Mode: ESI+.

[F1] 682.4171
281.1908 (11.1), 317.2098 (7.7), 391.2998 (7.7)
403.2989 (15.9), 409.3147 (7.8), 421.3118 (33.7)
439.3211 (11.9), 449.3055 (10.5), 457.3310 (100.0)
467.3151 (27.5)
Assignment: Tentatively Ilexsaponin A1, CC1CCC2(C(=O)OC3OC(CO)C(O)C(O)C3O)CCC3(C)C(=CCC4C5(C)CCC(O)C(C)(C(=O)O)C5CCC43C)C2C1(C)O or a related isomer (C36H56O11, [M+NH4]+). Retention 310 s.
Peak formulas, by exact mass: m/z 457.3310 C29H45O4+ | m/z 439.3211 C29H43O3+ | m/z 281.1908 C20H25O+

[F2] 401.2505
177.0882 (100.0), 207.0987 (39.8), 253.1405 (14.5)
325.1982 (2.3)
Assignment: Tentative composition C17H33N6O5+. This ion alone may not settle the call. Retention 439 s.
Peak formulas, by exact mass: m/z 253.1405 C10H17N6O2+ (loss of C7H16O3) | m/z 177.0882 C7H9N6+

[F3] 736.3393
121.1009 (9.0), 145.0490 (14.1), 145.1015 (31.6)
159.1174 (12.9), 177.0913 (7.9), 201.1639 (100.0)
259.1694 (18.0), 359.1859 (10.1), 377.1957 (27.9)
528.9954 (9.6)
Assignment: Tentative composition C33H54NO17+. Retention 293 s.
Peak formulas, by exact mass: m/z 377.1957 C21H29O6+ | m/z 359.1859 C21H27O5+ | m/z 259.1694 C17H23O2+ | m/z 201.1639 C15H21+ | m/z 177.0913 C11H13O2+ | m/z 159.1174 C12H15+ | m/z 145.1015 C11H13+ | m/z 145.0490 C6H9O4+ | m/z 121.1009 C9H13+

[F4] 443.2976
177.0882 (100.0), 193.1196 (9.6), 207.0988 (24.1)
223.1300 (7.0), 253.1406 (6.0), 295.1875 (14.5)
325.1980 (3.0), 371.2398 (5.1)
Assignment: No annotation. Retention 440 s.

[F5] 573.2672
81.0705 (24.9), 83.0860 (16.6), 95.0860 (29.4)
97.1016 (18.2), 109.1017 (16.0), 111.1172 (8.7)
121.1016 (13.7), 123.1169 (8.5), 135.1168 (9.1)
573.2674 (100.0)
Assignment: Tentative composition C29H42NaO10+. This ion alone may not settle the call. Retention 431 s.
Peak formulas, by exact mass: m/z 573.2674 C29H42NaO10+ precursor | m/z 135.1168 C10H15+ | m/z 123.1169 C9H15+ | m/z 121.1016 C9H13+ | m/z 111.1172 C8H15+ | m/z 109.1017 C8H13+ | m/z 97.1016 C7H13+ | m/z 95.0860 C7H11+ | m/z 83.0860 C6H11+ | m/z 81.0705 C6H9+

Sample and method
Source: Fuchsia procumbens
Mass spectrometer: Orbitrap Fusion
Study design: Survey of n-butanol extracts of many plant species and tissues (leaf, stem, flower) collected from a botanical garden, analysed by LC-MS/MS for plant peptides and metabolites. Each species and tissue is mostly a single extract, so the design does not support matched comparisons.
Material: leaf
Setting: botanical garden, adult live plants
Title: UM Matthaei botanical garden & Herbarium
Keywords: Plant peptides
